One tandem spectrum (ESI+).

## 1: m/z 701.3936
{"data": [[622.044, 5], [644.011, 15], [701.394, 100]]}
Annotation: Composition C30H62NaO16+; not identified further. This ion alone may not settle the call. Retention time: 213 s.

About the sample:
Mass spectrometer: impact
This injection: method: C18 RP-UHPLC, Bruker Maxis Impact, positive mode LC-MS/MS; run type: blank
Tags: GNPS, Metabolomics, mus musculus
Repository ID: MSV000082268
